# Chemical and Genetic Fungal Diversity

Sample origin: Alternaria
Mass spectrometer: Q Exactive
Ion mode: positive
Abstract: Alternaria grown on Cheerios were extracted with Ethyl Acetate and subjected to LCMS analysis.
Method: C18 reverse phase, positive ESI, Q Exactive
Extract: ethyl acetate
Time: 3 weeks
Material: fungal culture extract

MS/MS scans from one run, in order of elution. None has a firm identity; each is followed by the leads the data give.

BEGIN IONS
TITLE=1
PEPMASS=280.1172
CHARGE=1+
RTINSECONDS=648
67.0542 33 C5H7+
81.0697 46 C6H9+
91.0541 10 C7H7+
93.0697 13 C7H9+
95.0853 40 C7H11+
97.1010 11 C7H13+
105.0696 18 C8H9+
107.0853 11 C8H11+
109.1011 23 C8H13+
131.0852 12 C10H11+
133.0645 23 C9H9O+
140.0340 38 C6H6NO3+
141.0376 26
148.0386 13 C8H6NO2+
149.0596 10 C9H9O2+
151.0748 12 C9H11O2+
154.0491 15 C7H8NO3+
155.0527 10
159.0802 12 C11H11O+
161.0590 32 C10H9O2+
176.0704 11 C10H10NO2+
179.0698 31 C10H11O3+
187.0748 11 C12H11O2+
208.0967 16 C11H14NO3+
209.0998 12
219.0604 11
235.0596 100 C12H11O5+
237.0755 12 C12H13O5+
END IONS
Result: Tentative composition C14H18NO5+. (p = 0.76)

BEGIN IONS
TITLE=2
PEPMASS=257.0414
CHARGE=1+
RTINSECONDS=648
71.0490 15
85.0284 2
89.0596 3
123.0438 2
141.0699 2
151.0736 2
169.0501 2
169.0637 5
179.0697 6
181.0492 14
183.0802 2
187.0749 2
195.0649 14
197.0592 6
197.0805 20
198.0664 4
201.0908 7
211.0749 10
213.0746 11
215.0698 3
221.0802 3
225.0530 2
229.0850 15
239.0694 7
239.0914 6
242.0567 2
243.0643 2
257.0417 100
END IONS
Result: Tentative composition C12H10NaO5+. This ion alone may not settle the call.

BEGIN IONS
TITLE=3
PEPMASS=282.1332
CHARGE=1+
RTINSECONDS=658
55.0544 17 C4H7+
57.0701 19 C4H9+
69.0699 37 C5H9+
71.0490 7 C4H7O+
71.0853 12 C5H11+
81.0697 19 C6H9+
83.0854 33 C6H11+
93.0696 11 C7H9+
95.0855 23 C7H11+
97.1012 29 C7H13+
100.0756 7
105.0695 7 C8H9+
107.0852 15 C8H11+
109.1008 17 C8H13+
111.1164 12 C8H15+
121.1011 16 C9H13+
123.1168 7 C9H15+
135.1164 13 C10H15+
139.1112 7 C9H15O+
149.1321 7 C11H17+
177.0883 29
193.0485 14 C10H9O4+
219.0649 37 C12H11O4+
237.0755 100 C12H13O5+
238.0779 7
242.0760 30
247.2426 12
265.2526 6
END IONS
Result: Ion C14H20NO5+, likely [M+NH4]+ of C14H16O5; structure open. (p = 0.78).
Structure candidates for C14H16O5 [M+NH4]+, most likely first: ethyl 4,6-dimethoxy-3-methyl-1-benzofuran-2-carboxylate, CCOC(=O)c1oc2cc(OC)cc(OC)c2c1C, p=0.12; CCOC(=O)c1c(C)oc2cc(OCC)c(O)cc12, p=0.08; ethyl 5,6-dimethoxy-2-methyl-1-benzofuran-3-carboxylate, CCOC(=O)c1c(C)oc2cc(OC)c(OC)cc12, p=0.08; other, p=0.72

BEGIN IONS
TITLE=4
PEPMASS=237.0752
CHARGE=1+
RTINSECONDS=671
57.0337 2
69.0334 11 C4H5O+
111.0438 4 C6H7O2+
135.0802 6 C9H11O+
137.0595 5 C8H9O2+
147.0437 5 C9H7O2+
153.0543 24 C8H9O3+
163.0749 13 C10H11O2+
165.0544 3
175.0385 3
191.0699 22 C11H11O3+
193.0492 52 C10H9O4+
194.0527 2
196.0964 9
197.0439 5 C9H9O5+
197.0807 5
214.1070 8
219.0647 94 C12H11O4+
220.0680 5
237.0753 100 C12H13O5+ precursor
END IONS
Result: Tentatively Radicinin, CC=Cc1cc2c(c(=O)o1)C(=O)C(O)C(C)O2 or a related isomer (C12H12O5, [M+H]+). (p = 0.51).
Structure candidates for C12H12O5 [M+H]+, most likely first: Radicinin, CC=Cc1cc2c(c(=O)o1)C(=O)C(O)C(C)O2, p=0.34; CC=Cc1cc2c(c(=O)o1)C(=O)C(O)(CC)O2, p=0.12; other, p=0.54

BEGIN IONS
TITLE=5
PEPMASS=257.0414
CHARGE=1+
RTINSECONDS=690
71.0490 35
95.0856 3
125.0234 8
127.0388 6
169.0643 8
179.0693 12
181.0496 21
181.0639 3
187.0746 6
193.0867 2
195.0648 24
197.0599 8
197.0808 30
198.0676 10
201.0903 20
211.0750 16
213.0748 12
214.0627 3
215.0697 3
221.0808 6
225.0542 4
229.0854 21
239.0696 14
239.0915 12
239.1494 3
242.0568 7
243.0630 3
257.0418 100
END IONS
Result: Small ions: 127.0388 C6H7O3+, 125.0234 C6H5O3+, 71.0490 C4H7O+. Formula: undetermined. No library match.

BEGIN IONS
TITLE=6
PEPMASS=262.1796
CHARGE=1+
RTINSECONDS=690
58.0654 1
67.0543 1 C5H7+
69.0334 3 C4H5O+
69.0698 1
81.0698 2 C6H9+
95.0855 1 C7H11+
97.1009 1 C7H13+
105.0697 1
107.0853 1 C8H11+
109.1008 1
111.0439 5 C6H7O2+
119.0856 1
124.0390 10 C6H6NO2+
138.0548 4 C7H8NO2+
147.1164 1 C11H15+
152.0704 1 C8H10NO2+
166.0857 4 C9H12NO2+
192.1018 4 C11H14NO2+
193.0865 1
217.0856 1
221.0804 16
222.0835 1
245.1534 1
262.1796 100 C16H24NO2+ precursor
END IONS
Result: Ion C16H24NO2+, likely [M+H]+ of C16H23NO2; structure open. (p = 0.97).
Structure candidates for C16H23NO2 [M+H]+, most likely first: C=CC1(C)CC(C)CC(C)C1c1c(O)cc[nH]c1=O, p=0.16; deoxy-PF1140, CC1CC(C)C2c3c(ccnc3O)OC(C)C2(C)C1, p=0.16; Hypocrellutin C, CC1CC(C)C2c3c(O)ccnc3OC(C)(C1)C2C, p=0.04; CCC1CC(CC)C2C3CC(c4c(O)[nH]c(O)c43)C12, p=0.04; other, p=0.60

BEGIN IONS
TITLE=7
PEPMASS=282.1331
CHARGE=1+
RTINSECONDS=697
55.0544 17 C4H7+
57.0700 26 C4H9+
69.0697 40 C5H9+
71.0492 13 C4H7O+
71.0854 20 C5H11+
81.0697 33 C6H9+
83.0853 46 C6H11+
85.1007 8 C6H13+
93.0696 16 C7H9+
95.0853 24 C7H11+
97.0645 8 C6H9O+
97.1010 45 C7H13+
107.0853 16 C8H11+
109.1009 19 C8H13+
121.1007 14 C9H13+
133.1009 16 C10H13+
135.1167 9 C10H15+
147.1166 8 C11H15+
149.1323 15 C11H17+
163.0748 9 C10H11O2+
163.1478 8 C12H19+
177.0881 30
180.0746 8
219.0647 42 C12H11O4+
237.0753 100 C12H13O5+
242.0758 80
247.2421 16
265.2525 10
END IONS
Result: Ion C14H20NO5+, likely [M+NH4]+ of C14H16O5; structure open. (p = 0.78).
Structure candidates for C14H16O5 [M+NH4]+, most likely first: ethyl 4,6-dimethoxy-3-methyl-1-benzofuran-2-carboxylate, CCOC(=O)c1oc2cc(OC)cc(OC)c2c1C, p=0.12; CCOC(=O)c1c(C)oc2cc(OCC)c(O)cc12, p=0.08; ethyl 5,6-dimethoxy-2-methyl-1-benzofuran-3-carboxylate, CCOC(=O)c1c(C)oc2cc(OC)c(OC)cc12, p=0.08; other, p=0.72

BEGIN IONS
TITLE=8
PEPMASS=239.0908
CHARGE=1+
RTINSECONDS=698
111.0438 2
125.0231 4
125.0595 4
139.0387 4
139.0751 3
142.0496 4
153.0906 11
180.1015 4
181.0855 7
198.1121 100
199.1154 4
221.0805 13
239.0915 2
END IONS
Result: Ion C12H15O5+, likely [M+H]+ of C12H14O5; structure open. Much of the strong signal is not assigned to this ion.

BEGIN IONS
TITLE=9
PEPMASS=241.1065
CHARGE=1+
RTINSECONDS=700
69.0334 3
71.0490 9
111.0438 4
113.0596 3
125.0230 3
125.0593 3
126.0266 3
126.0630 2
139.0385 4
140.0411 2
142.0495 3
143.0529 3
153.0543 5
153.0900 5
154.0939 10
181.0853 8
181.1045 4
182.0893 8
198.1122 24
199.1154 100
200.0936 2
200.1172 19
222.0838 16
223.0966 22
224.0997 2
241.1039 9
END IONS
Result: Tentative composition C12H17O5+. This ion alone may not settle the call. Much of the strong signal is not assigned to this ion.

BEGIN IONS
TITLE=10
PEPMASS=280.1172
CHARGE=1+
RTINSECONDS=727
67.0542 58 C5H7+
69.0698 22 C5H9+
81.0697 81 C6H9+
90.9765 45
91.0540 22 C7H7+
93.0697 21 C7H9+
95.0853 82 C7H11+
105.0697 47 C8H9+
109.1010 39 C8H13+
123.1165 26 C9H15+
131.0853 26 C10H11+
133.0645 59 C9H9O+
148.0387 33 C8H6NO2+
149.0231 24 C8H5O3+
151.0751 35 C9H11O2+
159.0801 27 C11H11O+
161.0592 100 C10H9O2+
161.0955 25 C11H13O+
176.0702 38 C10H10NO2+
177.0544 26 C10H9O3+
179.0699 96 C10H11O3+
187.0751 31 C12H11O2+
189.0912 21 C12H13O2+
202.0858 22 C12H12NO2+
208.0964 63 C11H14NO3+
219.0660 20
235.0599 31 C12H11O5+
280.1194 27 C14H18NO5+ precursor
END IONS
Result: Tentative composition C14H18NO5+. (p = 0.79).
Structure candidates for C14H17NO5 [M+H]+, most likely first: C=C1C(O)C2(C(=O)N1OC)C(=CCC)C=CC(=O)C2O, p=0.26; CCC=C1C=CC(=O)C(O)C12C(=O)N(OC)C1(C)OC21, p=0.09; other, p=0.65

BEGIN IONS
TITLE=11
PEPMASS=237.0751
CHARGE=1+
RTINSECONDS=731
57.0337 4 C3H5O+
69.0334 16 C4H5O+
109.0282 2
109.0646 3
111.0438 5 C6H7O2+
125.9638 2
135.0801 7 C9H11O+
137.0595 7 C8H9O2+
147.0437 5 C9H7O2+
149.0231 2
153.0543 36 C8H9O3+
163.0749 15 C10H11O2+
165.0542 3
172.9771 12
175.0385 2
190.9875 4
191.0699 23 C11H11O3+
192.0734 2
193.0492 51 C10H9O4+
194.0529 3
195.9930 5
196.0964 10
197.0441 4 C9H9O5+
197.0804 6
219.0647 95 C12H11O4+
220.0680 6
237.0752 100 C12H13O5+ precursor
END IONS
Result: Tentatively Radicinin, CC=Cc1cc2c(c(=O)o1)C(=O)C(O)C(C)O2 or a related isomer (C12H12O5, [M+H]+). (p = 0.51).
Structure candidates for C12H12O5 [M+H]+, most likely first: Radicinin, CC=Cc1cc2c(c(=O)o1)C(=O)C(O)C(C)O2, p=0.34; CC=Cc1cc2c(c(=O)o1)C(=O)C(O)(CC)O2, p=0.12; other, p=0.54

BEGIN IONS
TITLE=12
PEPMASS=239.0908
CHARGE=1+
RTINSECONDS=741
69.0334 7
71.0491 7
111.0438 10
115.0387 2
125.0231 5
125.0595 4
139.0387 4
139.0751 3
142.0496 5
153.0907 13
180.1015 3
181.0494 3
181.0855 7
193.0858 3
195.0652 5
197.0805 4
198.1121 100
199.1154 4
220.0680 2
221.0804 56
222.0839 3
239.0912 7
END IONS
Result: Ion C12H15O5+, likely [M+H]+ of C12H14O5; structure open. Much of the strong signal is not assigned to this ion.
